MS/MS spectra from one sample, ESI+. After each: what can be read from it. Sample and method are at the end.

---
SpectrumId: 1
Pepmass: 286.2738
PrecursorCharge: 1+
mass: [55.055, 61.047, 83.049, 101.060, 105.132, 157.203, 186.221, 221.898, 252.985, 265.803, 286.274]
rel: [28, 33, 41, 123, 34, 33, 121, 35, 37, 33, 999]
Ion C17H36NO2+, likely [M+H]+ of C17H35NO2; structure open. This scan alone may not settle the call. (p = 0.71). RT = 281 s

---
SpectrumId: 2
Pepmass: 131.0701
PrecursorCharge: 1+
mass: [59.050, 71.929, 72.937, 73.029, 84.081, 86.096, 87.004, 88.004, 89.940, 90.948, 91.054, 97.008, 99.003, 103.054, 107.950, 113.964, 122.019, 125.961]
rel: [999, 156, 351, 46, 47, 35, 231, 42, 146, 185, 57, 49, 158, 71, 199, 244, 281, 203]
Peaks explained: 73.029 C3H5O2+, 59.050 C3H7O+. Best ion formula, uncertain: C6H11O3+. Much of the strong signal is not assigned to this ion. RT = 178 s

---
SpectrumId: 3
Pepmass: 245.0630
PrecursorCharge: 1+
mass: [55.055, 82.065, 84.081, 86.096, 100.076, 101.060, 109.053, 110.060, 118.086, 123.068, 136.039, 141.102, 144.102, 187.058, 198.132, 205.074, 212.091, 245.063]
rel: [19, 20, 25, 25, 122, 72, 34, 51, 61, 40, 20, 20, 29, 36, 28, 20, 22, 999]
Fragments with one fitting formula: 110.060 C6H8NO+, 101.060 C5H9O2+, 82.065 C5H8N+. No confident formula. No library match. RT = 33 s

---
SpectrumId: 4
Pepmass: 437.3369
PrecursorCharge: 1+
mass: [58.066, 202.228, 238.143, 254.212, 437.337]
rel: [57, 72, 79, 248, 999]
Assigned ions: 254.212 C15H28NO2+, 238.143 C13H20NO3+. Best ion formula, uncertain: C25H45N2O4+. (p = 0.83). RT = 289 s.
Candidates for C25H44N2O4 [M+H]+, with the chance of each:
- CC1(C)NCCC2(OC3(CCCCCCCCCCC3)N(CCC(=O)O)C2=O)C1(C)C (0.37)
- CC1(C)CC2(CC(C)(C)N1)OC1(CCCCCCCCCCC1)N(CCC(=O)O)C2=O (0.11)
- CC1(C)CC2(CC(C)(C)N1)OC1(CCCCCCCCCCC1O)N(CC1CO1)C2=O (in silico) (0.04)
- not listed (0.48)

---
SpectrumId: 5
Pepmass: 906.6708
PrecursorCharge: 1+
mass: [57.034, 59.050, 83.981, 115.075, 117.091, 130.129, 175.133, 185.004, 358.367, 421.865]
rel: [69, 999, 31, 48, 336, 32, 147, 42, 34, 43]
Likely CC(O)COC(C)COC(C)COC(C)COC(C)COC(C)COC(C)COC(C)COC(C)COC(C)COC(C)COC(C)COC(C)COC(C)COC(C)CO (C45H92O16, [M+NH4]+). Class: Organooxygen compounds. (p = 0.78). RT = 401 s.
Candidates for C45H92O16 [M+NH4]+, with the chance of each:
- CC(O)COC(C)COC(C)COC(C)COC(C)COC(C)COC(C)COC(C)COC(C)COC(C)COC(C)COC(C)COC(C)COC(C)COC(C)CO (0.78)
- not listed (0.22)

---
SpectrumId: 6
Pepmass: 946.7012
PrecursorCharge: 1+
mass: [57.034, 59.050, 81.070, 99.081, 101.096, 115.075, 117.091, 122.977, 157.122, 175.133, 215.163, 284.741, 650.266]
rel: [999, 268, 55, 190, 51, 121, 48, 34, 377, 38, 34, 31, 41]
Fragments with one fitting formula: 157.122 C9H17O2+, 59.050 C3H7O+, 57.034 C3H5O+. No confident formula. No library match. RT = 475 s

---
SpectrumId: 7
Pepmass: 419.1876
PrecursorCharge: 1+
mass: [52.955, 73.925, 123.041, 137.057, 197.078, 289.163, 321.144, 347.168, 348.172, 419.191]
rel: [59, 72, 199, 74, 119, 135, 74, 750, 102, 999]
Formula candidates: C17H32NaO10+ 0.15. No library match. RT = 189 s

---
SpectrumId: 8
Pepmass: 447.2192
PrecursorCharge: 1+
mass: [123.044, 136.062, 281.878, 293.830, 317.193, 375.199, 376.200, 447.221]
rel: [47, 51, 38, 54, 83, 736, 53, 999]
Fragments with one fitting formula: 136.062 C5H6N5+, 123.044 C7H7O2+. Formula candidates: C17H31N6O8+ 0.16; C25H35O5S+ 0.15. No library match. RT = 226 s

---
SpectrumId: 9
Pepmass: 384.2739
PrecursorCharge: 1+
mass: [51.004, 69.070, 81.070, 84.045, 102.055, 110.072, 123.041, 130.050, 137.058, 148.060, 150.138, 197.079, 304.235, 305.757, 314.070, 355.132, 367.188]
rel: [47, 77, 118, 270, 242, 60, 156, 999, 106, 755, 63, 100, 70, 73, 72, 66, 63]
Main product ions: 148.060 C5H10NO4+, 130.050 C5H8NO3+. A weak lead: FA 16:1 amide of glutamic acid, C21H37NO5, [M+H]+. (p = 0.59). RT = 387 s

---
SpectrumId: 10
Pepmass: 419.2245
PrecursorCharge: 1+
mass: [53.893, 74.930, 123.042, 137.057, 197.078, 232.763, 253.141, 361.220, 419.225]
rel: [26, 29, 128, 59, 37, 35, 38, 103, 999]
Formula candidates: C18H36NaO9+ 0.47. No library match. RT = 205 s

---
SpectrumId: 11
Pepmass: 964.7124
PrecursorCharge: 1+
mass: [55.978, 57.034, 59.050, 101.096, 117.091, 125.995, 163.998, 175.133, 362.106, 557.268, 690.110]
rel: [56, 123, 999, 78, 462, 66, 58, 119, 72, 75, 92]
Fragment formulas: 117.091 C6H13O2+, 59.050 C3H7O+. Likely CC(O)COC(C)COC(C)COC(C)COC(C)COC(C)COC(C)COC(C)COC(C)COC(C)COC(C)COC(C)COC(C)COC(C)COC(C)COC(C)CO (C48H98O17, [M+NH4]+). Class: Organooxygen compounds. (p = 0.72). RT = 417 s.
Candidates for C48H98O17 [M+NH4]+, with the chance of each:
- CC(O)COC(C)COC(C)COC(C)COC(C)COC(C)COC(C)COC(C)COC(C)COC(C)COC(C)COC(C)COC(C)COC(C)COC(C)COC(C)CO (0.72)
- not listed (0.28)

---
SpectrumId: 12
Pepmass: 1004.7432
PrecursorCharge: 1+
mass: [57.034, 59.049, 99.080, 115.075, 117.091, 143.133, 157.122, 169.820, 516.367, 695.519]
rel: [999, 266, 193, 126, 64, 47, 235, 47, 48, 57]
Fragments with one fitting formula: 157.122 C9H17O2+, 59.049 C3H7O+, 57.034 C3H5O+. No confident formula. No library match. RT = 489 s

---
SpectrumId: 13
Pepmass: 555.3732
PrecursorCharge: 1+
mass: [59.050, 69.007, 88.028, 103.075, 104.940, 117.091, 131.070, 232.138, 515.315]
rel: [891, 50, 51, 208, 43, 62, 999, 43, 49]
Peaks explained: 131.070 C6H11O3+, 59.050 C3H7O+. Ion C27H55O11+, likely [M+H]+ of C27H54O11; structure open. (p = 0.88). RT = 297 s.
Candidates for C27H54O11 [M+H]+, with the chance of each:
- CC(O)COC(C)COC(C)COC(C)COC(C)COC(C)COC(C)COC(C)COCCC(=O)O (0.15)
- CC(O)COC(C)COC(C)COC(C)C(=O)OC(C)COC(C)COC(C)COC(C)COC(C)CO (0.15)
- CC(O)COC(C)COC(C)COC(C)COC(C)COC(C)COC(C)COC(C)COC(C)C(=O)O (in silico) (0.14)
- not listed (0.56)

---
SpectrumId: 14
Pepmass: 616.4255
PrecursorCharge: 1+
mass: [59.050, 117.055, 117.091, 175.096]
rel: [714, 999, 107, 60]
Assigned ions: 117.091 C6H13O2+, 117.055 C5H9O3+, 59.050 C3H7O+. Ion C29H62NO12+, likely [M+NH4]+ of C29H58O12; structure open. (p = 0.81). RT = 302 s.
Candidates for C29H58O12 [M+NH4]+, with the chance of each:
- CC(O)COC(C)COC(C)COC(C)COC(C)COC(C)COC(C)COC(C)COC(C)COCC(=O)O (in silico) (0.14)
- CC(CO)OCC(C)OCC(C)OCC(C)OCC(C)OCC(C)OCC(C)OCC(C)OCC(C)OCC(=O)O (in silico) (0.04)
- not listed (0.82)

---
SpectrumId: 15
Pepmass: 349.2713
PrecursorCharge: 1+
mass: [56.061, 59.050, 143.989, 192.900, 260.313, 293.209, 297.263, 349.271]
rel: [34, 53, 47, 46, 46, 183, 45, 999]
Losses from the precursor: C4H8 to 293.209. Best ion formula, uncertain: C20H38NaO3+. This ion alone may not settle the call. (p = 0.56). RT = 338 s

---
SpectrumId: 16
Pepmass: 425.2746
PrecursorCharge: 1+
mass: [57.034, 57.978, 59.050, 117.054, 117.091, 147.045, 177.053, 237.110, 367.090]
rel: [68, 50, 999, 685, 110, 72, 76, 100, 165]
Fragments: 147.045 C9H7O2+, 117.091 C6H13O2+, 117.054 C5H9O3+, 59.050 C3H7O+, 57.034 C3H5O+. Ion C20H41O9+, likely [M+H]+ of C20H40O9; structure open. (p = 0.74). RT = 242 s.
Candidates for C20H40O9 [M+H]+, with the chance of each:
- CC(O)COC(C)COC(C)COC(C)COC(C)COC(C)COCC(=O)O (in silico) (0.08)
- CC(CO)OCC(C)OCC(C)OCC(C)OCC(C)OCC(C)OCC(=O)O (in silico) (0.07)
- CC(O)COC(C)COC(C)COC(C)COC(C)COC(C)COC(=O)CO (in silico) (0.03)
- COC(C)COC(C)COC(C)COC(=O)OCC(C)OCC(C)OCC(C)O (0.03)
- not listed (0.79)

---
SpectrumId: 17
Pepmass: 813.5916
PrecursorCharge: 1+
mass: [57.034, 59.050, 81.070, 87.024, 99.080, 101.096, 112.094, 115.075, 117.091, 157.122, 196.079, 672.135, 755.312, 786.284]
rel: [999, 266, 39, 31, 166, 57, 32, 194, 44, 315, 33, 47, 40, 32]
Fragment formulas: 157.122 C9H17O2+, 115.075 C6H11O2+, 101.096 C6H13O+, 99.080 C6H11O+, 59.050 C3H7O+, 57.034 C3H5O+. Best ion formula, uncertain: C42H85O14+. (p = 0.77). RT = 445 s.
Candidates, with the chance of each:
- C=CCOCC(C)OCC(C)OCC(C)OCC(C)OCC(C)OCC(C)O as [2M+H]+ (0.12)
- CC(O)COC(C)COC(C)COC(C)COC(C)COC(C)COC(C)COC(C)COC(C)COC(C)COC(C)COC(C)COC(C)COC(C)CO as [M+H-H2O]+ (0.11)
- C=CCOC(C)COC(C)COC(C)COC(C)COC(C)COC(C)COC(C)COC(C)COC(C)COC(C)COC(C)COC(C)COC(C)CO as [M+H]+ (in silico) (0.06)
- C=CCOCC(C)OCC(C)OCC(C)OCC(C)OCC(C)OCC(C)OCC(C)OCC(C)OCC(C)OCC(C)OCC(C)OCC(C)OCC(C)O as [M+H]+ (in silico) (0.05)
- not listed (0.66)

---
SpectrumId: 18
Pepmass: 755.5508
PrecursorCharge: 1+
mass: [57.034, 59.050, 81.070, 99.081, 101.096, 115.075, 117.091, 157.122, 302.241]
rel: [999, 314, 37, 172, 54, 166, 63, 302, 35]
Best ion formula, uncertain: C39H79O13+. This ion alone may not settle the call. (p = 0.81). RT = 429 s

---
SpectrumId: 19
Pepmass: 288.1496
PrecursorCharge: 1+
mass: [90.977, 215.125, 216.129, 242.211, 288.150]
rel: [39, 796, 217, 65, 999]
Best ion formula, uncertain: C12H24NaO6+. What was isolated is the M+1 isotope of that ion. (p = 0.62). RT = 179 s

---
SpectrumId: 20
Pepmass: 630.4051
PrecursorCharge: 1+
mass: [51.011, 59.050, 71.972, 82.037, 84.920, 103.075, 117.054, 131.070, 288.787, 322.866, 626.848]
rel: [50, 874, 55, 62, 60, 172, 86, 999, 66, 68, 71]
Main product ions: 131.070 C6H11O3+, 59.050 C3H7O+. Ion C29H60NO13+, likely [M+NH4]+ of C29H56O13; structure open. (p = 0.84). RT = 306 s

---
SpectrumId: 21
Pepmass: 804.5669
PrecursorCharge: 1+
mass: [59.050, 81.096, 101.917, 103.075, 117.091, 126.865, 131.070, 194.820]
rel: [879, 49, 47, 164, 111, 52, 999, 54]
Fragments: 131.070 C6H11O3+, 59.050 C3H7O+. Best ion formula, uncertain: C39H82NO15+. (p = 0.69). RT = 367 s.
Candidates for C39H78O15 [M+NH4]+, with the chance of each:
- CC(O)COC(C)COC(C)COC(C)COC(C)COC(C)COC(C)COC(C)COC(C)COC(C)COC(C)COC(C)COC(C)C(=O)O (in silico) (0.11)
- CC(O)COC(C)COC(C)COC(C)COC(C)COC(C)COC(C)COC(C)COC(C)COC(C)COC(C)COC(C)COCCC(=O)O (0.06)
- not listed (0.83)

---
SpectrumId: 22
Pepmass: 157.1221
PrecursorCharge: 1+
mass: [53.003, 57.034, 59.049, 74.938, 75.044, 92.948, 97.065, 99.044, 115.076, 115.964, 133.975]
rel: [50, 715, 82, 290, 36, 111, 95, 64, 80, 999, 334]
Best ion formula, uncertain: C9H17O2+. This spectrum alone may not be enough to confirm it. Much of the strong signal is not assigned to this ion. RT = 461 s

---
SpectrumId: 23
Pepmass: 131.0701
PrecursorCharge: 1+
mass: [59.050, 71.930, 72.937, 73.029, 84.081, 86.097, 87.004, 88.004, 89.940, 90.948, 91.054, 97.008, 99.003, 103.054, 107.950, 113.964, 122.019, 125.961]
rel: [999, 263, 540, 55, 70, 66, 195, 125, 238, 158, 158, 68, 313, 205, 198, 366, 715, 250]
Main product ions: 73.029 C3H5O2+, 59.050 C3H7O+. Best ion formula, uncertain: C6H11O3+. Much of the strong signal is not assigned to this ion. RT = 234 s

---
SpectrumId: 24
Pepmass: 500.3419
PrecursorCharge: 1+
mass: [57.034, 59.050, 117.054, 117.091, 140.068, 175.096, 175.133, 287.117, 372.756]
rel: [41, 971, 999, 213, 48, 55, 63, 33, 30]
Fragment formulas: 117.054 C5H9O3+, 59.050 C3H7O+. Ion C23H50NO10+, likely [M+NH4]+ of C23H46O10; structure open. (p = 0.84). RT = 263 s.
Candidates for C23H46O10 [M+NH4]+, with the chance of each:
- CC(O)COC(C)COC(C)COC(C)COC(C)COC(C)COC(C)COCC(=O)O (in silico) (0.14)
- CC(CO)OCC(C)OCC(C)OCC(C)OCC(C)OCC(C)OCC(C)OCC(=O)O (in silico) (0.04)
- not listed (0.82)

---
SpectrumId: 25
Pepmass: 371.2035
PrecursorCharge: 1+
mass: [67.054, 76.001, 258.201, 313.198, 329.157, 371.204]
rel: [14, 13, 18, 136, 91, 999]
Losses from the precursor: C3H6 to 329.157. Fragments: 329.157 C14H26NaO7+, 313.198 C15H30NaO5+, 67.054 C5H7+. Best ion formula, uncertain: C17H32NaO7+. (p = 0.50). RT = 272 s

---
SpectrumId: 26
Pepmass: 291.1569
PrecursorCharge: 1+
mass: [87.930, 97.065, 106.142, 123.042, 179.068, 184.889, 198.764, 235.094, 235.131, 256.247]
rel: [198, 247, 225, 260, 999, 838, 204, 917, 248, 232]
Losses from the precursor: C4H8 to 235.094. Fragments with one fitting formula: 97.065 C6H9O+. No confident formula. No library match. RT = 709 s

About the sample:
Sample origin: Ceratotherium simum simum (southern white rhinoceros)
Acquired on: Q Exactive
Latitude and longitude as deposited: 32.88 N, 117.23 W
Method: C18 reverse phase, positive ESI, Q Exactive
Setting: zoo
Material: feces
Sex: female
Health: healthy
Extract: methanol-water (1:1)
Study: SD Zoo - Rhino fecal samples 2019
Accession: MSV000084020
